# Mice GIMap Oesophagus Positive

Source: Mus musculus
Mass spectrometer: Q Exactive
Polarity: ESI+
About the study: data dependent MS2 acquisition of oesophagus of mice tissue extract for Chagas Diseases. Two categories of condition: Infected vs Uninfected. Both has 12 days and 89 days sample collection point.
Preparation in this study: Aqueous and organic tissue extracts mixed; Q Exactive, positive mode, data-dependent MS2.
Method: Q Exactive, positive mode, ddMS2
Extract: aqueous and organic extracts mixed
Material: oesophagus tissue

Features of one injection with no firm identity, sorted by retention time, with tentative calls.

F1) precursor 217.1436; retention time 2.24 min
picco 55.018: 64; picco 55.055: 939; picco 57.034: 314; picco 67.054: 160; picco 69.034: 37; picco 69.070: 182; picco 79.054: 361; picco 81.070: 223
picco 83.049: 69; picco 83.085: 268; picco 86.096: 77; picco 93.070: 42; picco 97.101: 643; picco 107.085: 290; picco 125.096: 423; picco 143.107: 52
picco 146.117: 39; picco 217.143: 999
Tentatively the lipid MG 8:0;O (C11H22O5, [M+H-H2O]+).
Peak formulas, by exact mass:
- 55.018 C3H3O+
- 55.055 C4H7+
- 57.034 C3H5O+
- 67.054 C5H7+
- 69.070 C5H9+
- 79.054 C6H7+
- 81.070 C6H9+
- 83.049 C5H7O+
- 83.085 C6H11+
- 93.070 C7H9+
- 97.101 C7H13+
- 107.085 C8H11+
- 125.096 C8H13O+ (loss of C3H8O3)
- 143.107 C8H15O2+ (loss of C3H6O2)
- 217.143 precursor

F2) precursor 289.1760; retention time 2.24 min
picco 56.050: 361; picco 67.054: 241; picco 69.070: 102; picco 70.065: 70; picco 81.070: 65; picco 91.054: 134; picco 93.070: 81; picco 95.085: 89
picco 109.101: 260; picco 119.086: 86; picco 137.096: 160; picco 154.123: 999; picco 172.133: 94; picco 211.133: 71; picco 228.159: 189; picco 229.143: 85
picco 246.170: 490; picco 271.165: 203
C13H25N2O5+; most likely C13H24N2O5 as [M+H]+. No structure assigned.
Peak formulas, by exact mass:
- 56.050 C3H6N+
- 67.054 C5H7+
- 69.070 C5H9+
- 70.065 C4H8N+
- 81.070 C6H9+
- 91.054 C7H7+
- 93.070 C7H9+
- 95.085 C7H11+
- 109.101 C8H13+
- 119.086 C9H11+
- 137.096 C9H13O+
- 154.123 C9H16NO+
- 172.133 C9H18NO2+
- 211.133 C12H19O3+ (loss of CH6N2O2)
- 228.159 C12H22NO3+ (loss of CH3NO2)
- 229.143 C12H21O4+ (loss of CH4N2O)
- 246.170 C12H24NO4+ (loss of HNCO)
- 271.165 C13H23N2O4+ (loss of H2O)

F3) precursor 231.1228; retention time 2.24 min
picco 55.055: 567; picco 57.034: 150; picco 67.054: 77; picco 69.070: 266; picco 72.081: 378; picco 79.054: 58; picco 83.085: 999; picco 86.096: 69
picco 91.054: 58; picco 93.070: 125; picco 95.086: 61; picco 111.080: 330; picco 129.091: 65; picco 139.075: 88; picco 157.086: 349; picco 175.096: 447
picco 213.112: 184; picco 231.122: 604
C11H19O5+; most likely C11H18O5 as [M+H]+. No structure assigned.
Peak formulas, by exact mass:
- 55.055 C4H7+
- 57.034 C3H5O+
- 67.054 C5H7+
- 69.070 C5H9+
- 79.054 C6H7+
- 83.085 C6H11+
- 91.054 C7H7+
- 93.070 C7H9+
- 95.086 C7H11+
- 111.080 C7H11O+
- 129.091 C7H13O2+
- 139.075 C8H11O2+ (loss of C3H8O3)
- 157.086 C8H13O3+ (loss of C3H6O2)
- 175.096 C8H15O4+ (loss of C3H4O)
- 213.112 C11H17O4+ (loss of H2O)
- 231.122 precursor
Ranked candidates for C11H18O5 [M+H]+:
- 8-(oxiran-2-ylmethoxy)-8-oxooctanoic acid, O=C(O)CCCCCCC(=O)OCC1CO1, p=0.28
- other, p=0.72

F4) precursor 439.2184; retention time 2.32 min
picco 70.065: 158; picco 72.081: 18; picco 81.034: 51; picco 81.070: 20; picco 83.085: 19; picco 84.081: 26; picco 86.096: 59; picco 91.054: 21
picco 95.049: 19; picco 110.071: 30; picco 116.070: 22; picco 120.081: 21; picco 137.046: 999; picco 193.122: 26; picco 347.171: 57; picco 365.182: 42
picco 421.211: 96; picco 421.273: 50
Ranked ion formulas (unconfirmed): C20H31N4O7+, score 0.74. Top candidate: [M+H]+ of C20H30N4O7. If C20H31N4O7+: fragments: 365.182 C17H25N4O5+, 347.171 C17H23N4O4+, 137.046 C5H5N4O+, 86.096 C5H12N+, 81.034 C5H5O+, 70.065 C4H8N+. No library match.

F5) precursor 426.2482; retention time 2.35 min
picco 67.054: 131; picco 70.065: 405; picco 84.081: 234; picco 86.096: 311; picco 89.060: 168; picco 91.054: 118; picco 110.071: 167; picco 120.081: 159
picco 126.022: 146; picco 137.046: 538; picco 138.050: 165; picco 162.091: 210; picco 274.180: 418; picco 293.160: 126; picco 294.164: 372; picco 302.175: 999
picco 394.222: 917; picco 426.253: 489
Mass differences fit CH4O to 394.222. Low-mass fragments fit 137.046 C5H5N4O+, 120.081 C8H10N+, 110.071 C5H8N3+, 91.054 C7H7+, 89.060 C4H9O2+, 86.096 C5H12N+, 84.081 C5H10N+, 70.065 C4H8N+, 67.054 C5H7+. Often a marker: 120.081 (phenylalanine immonium), 110.071 (histidine immonium), 89.060 (polyethylene glycol unit); isomers are possible. No formula scored well. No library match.

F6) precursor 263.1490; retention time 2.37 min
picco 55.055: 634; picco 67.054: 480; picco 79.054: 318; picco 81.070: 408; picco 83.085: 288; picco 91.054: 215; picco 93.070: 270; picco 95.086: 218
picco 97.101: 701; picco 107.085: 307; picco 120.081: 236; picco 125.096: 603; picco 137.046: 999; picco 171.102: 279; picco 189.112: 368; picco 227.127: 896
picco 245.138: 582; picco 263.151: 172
Mass differences fit H2O to 245.138, 2 H2O to 227.127, C6H12O6 to 83.085. Low-mass fragments fit 171.102 C9H15O3+, 137.046 C5H5N4O+, 125.096 C8H13O+, 120.081 C8H10N+, 97.101 C7H13+, 95.086 C7H11+, 83.085 C6H11+, 81.070 C6H9+, 67.054 C5H7+, 55.055 C4H7+. Often a marker: 120.081 (phenylalanine immonium); isomers are possible. No formula scored well. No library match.

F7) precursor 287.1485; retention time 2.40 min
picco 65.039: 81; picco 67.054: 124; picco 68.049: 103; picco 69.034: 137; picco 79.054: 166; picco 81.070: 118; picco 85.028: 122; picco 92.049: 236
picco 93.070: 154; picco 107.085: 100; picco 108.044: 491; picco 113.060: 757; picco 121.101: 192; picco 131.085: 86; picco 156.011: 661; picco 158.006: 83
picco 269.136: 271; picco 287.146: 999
Mass differences fit C6H12O6 to 107.085. Low-mass fragments fit 113.060 C6H9O2+, 108.044 C6H6NO+, 107.085 C8H11+, 93.070 C7H9+, 92.049 C6H6N+, 85.028 C4H5O2+, 81.070 C6H9+, 79.054 C6H7+, 69.034 C4H5O+, 68.049 C4H6N+, 67.054 C5H7+, 65.039 C5H5+. No formula scored well. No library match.

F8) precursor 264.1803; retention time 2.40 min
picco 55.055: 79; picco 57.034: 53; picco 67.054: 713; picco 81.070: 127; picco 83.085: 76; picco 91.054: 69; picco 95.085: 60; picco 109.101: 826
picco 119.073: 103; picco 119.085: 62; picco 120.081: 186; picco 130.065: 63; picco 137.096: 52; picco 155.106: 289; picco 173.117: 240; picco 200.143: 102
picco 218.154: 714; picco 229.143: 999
Tentatively the lipid MG 9:1;O (C12H22O5, [M+NH4]+).
Peak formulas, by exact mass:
- 55.055 C4H7+
- 57.034 C3H5O+
- 67.054 C5H7+
- 81.070 C6H9+
- 83.085 C6H11+
- 91.054 C7H7+
- 95.085 C7H11+
- 109.101 C8H13+
- 119.085 C9H11+
- 137.096 C9H13O+
- 155.106 C9H15O2+
- 173.117 C9H17O3+ (loss of C3H9NO2)
- 229.143 C12H21O4+ (loss of H2O + NH3)

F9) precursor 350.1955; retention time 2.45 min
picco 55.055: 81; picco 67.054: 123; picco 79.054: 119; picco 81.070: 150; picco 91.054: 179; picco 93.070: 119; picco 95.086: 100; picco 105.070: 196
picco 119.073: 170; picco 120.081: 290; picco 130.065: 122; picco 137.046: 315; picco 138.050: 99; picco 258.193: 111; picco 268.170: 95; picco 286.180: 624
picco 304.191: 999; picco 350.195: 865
C19H28NO5+; most likely C19H27NO5 as [M+H]+. No structure assigned.
Peak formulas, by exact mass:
- 55.055 C4H7+
- 67.054 C5H7+
- 79.054 C6H7+
- 81.070 C6H9+
- 91.054 C7H7+
- 93.070 C7H9+
- 95.086 C7H11+
- 105.070 C8H9+
- 119.073 C8H9N+•
- 120.081 C8H10N+
- 130.065 C9H8N+
- 268.170 C18H22NO+ (loss of CH6O4)
- 286.180 C18H24NO2+ (loss of CH2O2 + H2O)
- 304.191 C18H26NO3+ (loss of CH2O2)
- 350.195 precursor

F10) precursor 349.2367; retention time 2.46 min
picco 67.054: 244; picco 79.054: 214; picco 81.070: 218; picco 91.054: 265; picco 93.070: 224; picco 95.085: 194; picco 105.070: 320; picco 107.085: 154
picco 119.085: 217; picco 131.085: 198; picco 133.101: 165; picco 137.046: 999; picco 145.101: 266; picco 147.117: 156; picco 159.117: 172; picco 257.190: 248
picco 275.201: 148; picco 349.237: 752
Ion formula C21H33O4+; adduct and structure open.
Peak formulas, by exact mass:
- 67.054 C5H7+
- 79.054 C6H7+
- 81.070 C6H9+
- 91.054 C7H7+
- 93.070 C7H9+
- 95.085 C7H11+
- 105.070 C8H9+
- 107.085 C8H11+
- 119.085 C9H11+
- 131.085 C10H11+
- 133.101 C10H13+
- 145.101 C11H13+
- 147.117 C11H15+
- 159.117 C12H15+
- 257.190 C18H25O+ (loss of C3H8O3)
- 275.201 C18H27O2+ (loss of C3H6O2)
- 349.237 precursor

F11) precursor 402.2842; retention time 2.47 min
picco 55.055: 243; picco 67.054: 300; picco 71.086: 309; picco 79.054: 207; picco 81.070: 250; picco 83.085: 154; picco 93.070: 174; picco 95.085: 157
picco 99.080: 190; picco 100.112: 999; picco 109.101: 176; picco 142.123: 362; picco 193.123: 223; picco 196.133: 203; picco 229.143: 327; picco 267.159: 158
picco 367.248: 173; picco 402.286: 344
Mass differences fit H2O + NH3 to 367.248. Ranked ion formulas (unconfirmed): C21H40NO6+, score 0.83. If C21H40NO6+: fragments: 367.248 C21H35O5+, 229.143 C12H21O4+, 196.133 C11H18NO2+, 193.123 C12H17O2+, 109.101 C8H13+, 99.080 C6H11O+, 95.085 C7H11+, 93.070 C7H9+, 83.085 C6H11+, 81.070 C6H9+, 79.054 C6H7+, 71.086 C5H11+, 67.054 C5H7+, 55.055 C4H7+. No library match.

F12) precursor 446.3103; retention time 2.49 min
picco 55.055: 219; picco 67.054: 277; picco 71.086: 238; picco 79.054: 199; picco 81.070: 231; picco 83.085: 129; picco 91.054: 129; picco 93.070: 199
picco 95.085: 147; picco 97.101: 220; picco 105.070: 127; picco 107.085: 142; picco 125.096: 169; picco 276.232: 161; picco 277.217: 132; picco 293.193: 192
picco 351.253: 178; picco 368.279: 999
Best ion formula, uncertain: C23H44NO7+. Another ion of the same compound would help confirm this.
Peak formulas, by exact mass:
- 55.055 C4H7+
- 67.054 C5H7+
- 71.086 C5H11+
- 79.054 C6H7+
- 81.070 C6H9+
- 83.085 C6H11+
- 91.054 C7H7+
- 93.070 C7H9+
- 95.085 C7H11+
- 97.101 C7H13+
- 105.070 C8H9+
- 107.085 C8H11+
- 125.096 C8H13O+
- 351.253 C21H35O4+ (loss of C2H9NO3)
- 368.279 C21H38NO4+ (loss of C2H6O3)

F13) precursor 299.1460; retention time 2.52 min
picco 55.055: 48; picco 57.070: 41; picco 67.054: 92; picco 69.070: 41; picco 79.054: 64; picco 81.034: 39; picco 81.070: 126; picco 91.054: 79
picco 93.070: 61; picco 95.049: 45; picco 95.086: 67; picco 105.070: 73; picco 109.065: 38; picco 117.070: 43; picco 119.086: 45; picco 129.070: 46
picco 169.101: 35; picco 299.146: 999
Low-mass fragments fit 169.101 C13H13+, 129.070 C10H9+, 119.086 C9H11+, 117.070 C9H9+, 109.065 C7H9O+, 105.070 C8H9+, 95.086 C7H11+, 95.049 C6H7O+, 93.070 C7H9+, 91.054 C7H7+, 81.070 C6H9+, 81.034 C5H5O+, 79.054 C6H7+, 69.070 C5H9+, 67.054 C5H7+, 57.070 C4H9+, 55.055 C4H7+. Often a marker: 91.054 (benzyl or tropylium); isomers are possible. No formula scored well. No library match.

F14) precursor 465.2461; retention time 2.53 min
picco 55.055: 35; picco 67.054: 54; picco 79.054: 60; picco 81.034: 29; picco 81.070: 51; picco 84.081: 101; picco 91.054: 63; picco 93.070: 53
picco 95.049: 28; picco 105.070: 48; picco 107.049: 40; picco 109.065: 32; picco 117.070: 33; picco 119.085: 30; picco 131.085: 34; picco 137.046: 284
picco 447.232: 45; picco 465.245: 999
Low-mass fragments fit 137.046 C5H5N4O+, 131.085 C10H11+, 119.085 C9H11+, 117.070 C9H9+, 109.065 C7H9O+, 107.049 C7H7O+, 105.070 C8H9+, 95.049 C6H7O+, 93.070 C7H9+, 91.054 C7H7+, 84.081 C5H10N+, 81.070 C6H9+, 81.034 C5H5O+, 79.054 C6H7+, 67.054 C5H7+, 55.055 C4H7+. Often a marker: 91.054 (benzyl or tropylium), 84.081 (lysine or pipecolate immonium); isomers are possible. Ranked ion formulas (unconfirmed): C21H33N6O6+, score 0.12. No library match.

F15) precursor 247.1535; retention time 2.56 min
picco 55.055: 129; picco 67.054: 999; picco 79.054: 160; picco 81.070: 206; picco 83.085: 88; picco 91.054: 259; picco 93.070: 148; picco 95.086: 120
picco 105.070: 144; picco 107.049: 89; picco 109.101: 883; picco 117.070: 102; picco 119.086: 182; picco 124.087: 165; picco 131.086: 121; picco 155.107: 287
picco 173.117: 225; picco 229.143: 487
Tentatively the lipid MG 9:1;O (C12H22O5, [M+H]+).
Peak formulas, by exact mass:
- 55.055 C4H7+
- 67.054 C5H7+
- 79.054 C6H7+
- 81.070 C6H9+
- 83.085 C6H11+
- 91.054 C7H7+
- 93.070 C7H9+
- 95.086 C7H11+
- 105.070 C8H9+
- 107.049 C7H7O+
- 109.101 C8H13+
- 117.070 C9H9+
- 119.086 C9H11+
- 131.086 C10H11+
- 155.107 C9H15O2+ (loss of C3H8O3)
- 173.117 C9H17O3+ (loss of C3H6O2)
- 229.143 C12H21O4+ (loss of H2O)

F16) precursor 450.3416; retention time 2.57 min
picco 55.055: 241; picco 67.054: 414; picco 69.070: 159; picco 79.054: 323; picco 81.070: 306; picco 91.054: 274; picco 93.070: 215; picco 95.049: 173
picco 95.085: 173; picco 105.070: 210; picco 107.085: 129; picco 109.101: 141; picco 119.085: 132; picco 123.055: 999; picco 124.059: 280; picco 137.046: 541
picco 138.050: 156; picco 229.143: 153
Low-mass fragments fit 137.046 C5H5N4O+, 123.055 C6H7N2O+, 119.085 C9H11+, 109.101 C8H13+, 107.085 C8H11+, 105.070 C8H9+, 95.085 C7H11+, 95.049 C6H7O+, 93.070 C7H9+, 91.054 C7H7+, 81.070 C6H9+, 79.054 C6H7+, 69.070 C5H9+, 67.054 C5H7+, 55.055 C4H7+. Often a marker: 91.054 (benzyl or tropylium); isomers are possible. No formula scored well. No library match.

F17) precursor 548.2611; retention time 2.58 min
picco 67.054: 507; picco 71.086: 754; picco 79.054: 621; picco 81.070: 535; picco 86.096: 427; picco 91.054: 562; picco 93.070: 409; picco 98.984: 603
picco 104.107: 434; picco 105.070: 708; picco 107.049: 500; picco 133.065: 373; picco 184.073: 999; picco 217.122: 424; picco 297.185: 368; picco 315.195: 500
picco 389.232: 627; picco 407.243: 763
Mass differences fit C2H8NO4P to 407.243. Ranked ion formulas (unconfirmed): C25H43NO10P+, score 0.70; C30H39NNaO7+, score 0.22. If C25H43NO10P+: assigned ions: 407.243 C23H35O6+, 389.232 C23H33O5+, 315.195 C20H27O3+, 297.185 C20H25O2+, 217.122 C14H17O2+, 184.073 C5H15NO4P+, 133.065 C9H9O+, 107.049 C7H7O+, 105.070 C8H9+, 104.107 C5H14NO+, 98.984 H4O4P+, 93.070 C7H9+, 91.054 C7H7+, 86.096 C5H12N+, 81.070 C6H9+, 79.054 C6H7+, 71.086 C5H11+, 67.054 C5H7+. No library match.

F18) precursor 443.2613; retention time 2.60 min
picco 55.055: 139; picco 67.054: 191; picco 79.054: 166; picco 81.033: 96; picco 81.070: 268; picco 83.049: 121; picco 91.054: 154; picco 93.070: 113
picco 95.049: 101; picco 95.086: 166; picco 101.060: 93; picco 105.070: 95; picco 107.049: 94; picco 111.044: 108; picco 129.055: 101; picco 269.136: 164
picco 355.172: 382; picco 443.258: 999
Low-mass fragments fit 129.055 C6H9O3+, 111.044 C6H7O2+, 107.049 C7H7O+, 105.070 C8H9+, 101.060 C5H9O2+, 95.086 C7H11+, 95.049 C6H7O+, 93.070 C7H9+, 91.054 C7H7+, 83.049 C5H7O+, 81.070 C6H9+, 81.033 C5H5O+, 79.054 C6H7+, 67.054 C5H7+, 55.055 C4H7+. Often a marker: 91.054 (benzyl or tropylium); isomers are possible. Ranked ion formulas (unconfirmed): C27H39O3S+, score 0.27. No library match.

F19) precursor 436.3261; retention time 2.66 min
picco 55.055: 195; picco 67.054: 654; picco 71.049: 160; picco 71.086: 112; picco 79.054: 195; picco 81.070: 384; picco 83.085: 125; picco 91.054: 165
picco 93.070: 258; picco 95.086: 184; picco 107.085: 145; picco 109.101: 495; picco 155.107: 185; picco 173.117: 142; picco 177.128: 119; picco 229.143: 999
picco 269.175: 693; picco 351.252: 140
C22H46NO7+; most likely C22H42O7 as [M+NH4]+. No structure assigned.
Peak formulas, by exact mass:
- 55.055 C4H7+
- 67.054 C5H7+
- 71.049 C4H7O+
- 71.086 C5H11+
- 79.054 C6H7+
- 81.070 C6H9+
- 83.085 C6H11+
- 91.054 C7H7+
- 93.070 C7H9+
- 95.086 C7H11+
- 107.085 C8H11+
- 109.101 C8H13+
- 155.107 C9H15O2+
- 173.117 C9H17O3+
- 177.128 C12H17O+
- 229.143 C12H21O4+
- 351.252 C21H35O4+ (loss of CH11NO3)

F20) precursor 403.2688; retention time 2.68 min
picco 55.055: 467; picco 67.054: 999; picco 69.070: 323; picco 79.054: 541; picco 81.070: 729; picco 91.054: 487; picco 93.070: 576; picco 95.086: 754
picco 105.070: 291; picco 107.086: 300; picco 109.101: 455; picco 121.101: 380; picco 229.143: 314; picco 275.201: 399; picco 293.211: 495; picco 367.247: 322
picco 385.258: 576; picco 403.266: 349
Tentatively the lipid MG 18:2;O3 (C21H38O7, [M+H]+).
Peak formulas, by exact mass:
- 55.055 C4H7+
- 67.054 C5H7+
- 69.070 C5H9+
- 79.054 C6H7+
- 81.070 C6H9+
- 91.054 C7H7+
- 93.070 C7H9+
- 95.086 C7H11+
- 105.070 C8H9+
- 107.086 C8H11+
- 109.101 C8H13+
- 229.143 C12H21O4+
- 275.201 C18H27O2+
- 293.211 C18H29O3+
- 367.247 C21H35O5+ (loss of 2 H2O)
- 385.258 C21H37O6+ (loss of H2O)
- 403.266 precursor

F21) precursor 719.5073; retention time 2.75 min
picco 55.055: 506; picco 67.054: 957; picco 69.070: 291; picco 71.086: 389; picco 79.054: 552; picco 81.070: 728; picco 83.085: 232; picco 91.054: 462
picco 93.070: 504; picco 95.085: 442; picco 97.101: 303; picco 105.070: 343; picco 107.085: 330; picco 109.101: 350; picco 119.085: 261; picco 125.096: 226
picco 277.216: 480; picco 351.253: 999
Best ion formula, uncertain: C42H71O9+. Another ion of the same compound would help confirm this.
Peak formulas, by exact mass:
- 55.055 C4H7+
- 67.054 C5H7+
- 69.070 C5H9+
- 71.086 C5H11+
- 79.054 C6H7+
- 81.070 C6H9+
- 83.085 C6H11+
- 91.054 C7H7+
- 93.070 C7H9+
- 95.085 C7H11+
- 97.101 C7H13+
- 105.070 C8H9+
- 107.085 C8H11+
- 109.101 C8H13+
- 119.085 C9H11+
- 125.096 C8H13O+
- 277.216 C18H29O2+
- 351.253 C21H35O4+

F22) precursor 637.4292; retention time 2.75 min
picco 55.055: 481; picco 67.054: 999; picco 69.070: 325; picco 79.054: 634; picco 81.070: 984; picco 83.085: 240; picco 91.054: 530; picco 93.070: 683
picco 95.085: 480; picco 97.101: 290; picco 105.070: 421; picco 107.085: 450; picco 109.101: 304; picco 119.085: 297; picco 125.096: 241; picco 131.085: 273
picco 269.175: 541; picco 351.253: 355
Best ion formula, uncertain: C36H61O9+. Another ion of the same compound would help confirm this.
Peak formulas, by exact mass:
- 55.055 C4H7+
- 67.054 C5H7+
- 69.070 C5H9+
- 79.054 C6H7+
- 81.070 C6H9+
- 83.085 C6H11+
- 91.054 C7H7+
- 93.070 C7H9+
- 95.085 C7H11+
- 97.101 C7H13+
- 105.070 C8H9+
- 107.085 C8H11+
- 109.101 C8H13+
- 119.085 C9H11+
- 125.096 C8H13O+
- 131.085 C10H11+
- 269.175 C15H25O4+
- 351.253 C21H35O4+

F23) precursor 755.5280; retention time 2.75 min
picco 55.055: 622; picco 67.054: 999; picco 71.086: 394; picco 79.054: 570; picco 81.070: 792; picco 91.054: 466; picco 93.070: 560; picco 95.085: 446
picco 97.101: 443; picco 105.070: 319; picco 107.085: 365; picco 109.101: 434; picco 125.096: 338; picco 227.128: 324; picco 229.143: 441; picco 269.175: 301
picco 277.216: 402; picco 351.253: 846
Best ion formula, uncertain: C42H75O11+. Another ion of the same compound would help confirm this.
Peak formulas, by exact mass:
- 55.055 C4H7+
- 67.054 C5H7+
- 71.086 C5H11+
- 79.054 C6H7+
- 81.070 C6H9+
- 91.054 C7H7+
- 93.070 C7H9+
- 95.085 C7H11+
- 97.101 C7H13+
- 105.070 C8H9+
- 107.085 C8H11+
- 109.101 C8H13+
- 125.096 C8H13O+
- 227.128 C12H19O4+
- 229.143 C12H21O4+
- 269.175 C15H25O4+
- 277.216 C18H29O2+
- 351.253 C21H35O4+

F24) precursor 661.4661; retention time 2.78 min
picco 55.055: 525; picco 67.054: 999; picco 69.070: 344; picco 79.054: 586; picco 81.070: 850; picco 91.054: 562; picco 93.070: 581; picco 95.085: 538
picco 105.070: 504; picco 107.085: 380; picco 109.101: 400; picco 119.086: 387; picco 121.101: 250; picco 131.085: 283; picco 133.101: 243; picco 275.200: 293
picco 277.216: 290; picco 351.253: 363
Ranked ion formulas (unconfirmed): C39H65O8+, score 0.84. Top candidate: [M+H]+ of C39H64O8. If C39H65O8+: assigned ions: 351.253 C21H35O4+, 277.216 C18H29O2+, 275.200 C18H27O2+, 133.101 C10H13+, 131.085 C10H11+, 119.086 C9H11+, 109.101 C8H13+, 107.085 C8H11+, 105.070 C8H9+, 95.085 C7H11+, 93.070 C7H9+, 91.054 C7H7+, 81.070 C6H9+, 79.054 C6H7+, 69.070 C5H9+, 67.054 C5H7+, 55.055 C4H7+. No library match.

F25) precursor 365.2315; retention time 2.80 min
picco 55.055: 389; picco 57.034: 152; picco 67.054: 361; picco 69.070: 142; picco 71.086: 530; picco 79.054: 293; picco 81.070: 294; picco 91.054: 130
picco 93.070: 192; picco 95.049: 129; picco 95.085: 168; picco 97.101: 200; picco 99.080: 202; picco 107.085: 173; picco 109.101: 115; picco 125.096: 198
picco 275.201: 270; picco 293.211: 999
Ion formula C21H33O5+; adduct and structure open. A better scan would help confirm this.
Peak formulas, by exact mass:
- 55.055 C4H7+
- 57.034 C3H5O+
- 67.054 C5H7+
- 69.070 C5H9+
- 71.086 C5H11+
- 79.054 C6H7+
- 81.070 C6H9+
- 91.054 C7H7+
- 93.070 C7H9+
- 95.049 C6H7O+
- 95.085 C7H11+
- 97.101 C7H13+
- 99.080 C6H11O+
- 107.085 C8H11+
- 109.101 C8H13+
- 125.096 C8H13O+
- 275.201 C18H27O2+ (loss of C3H6O3)
- 293.211 C18H29O3+ (loss of C3H4O2)
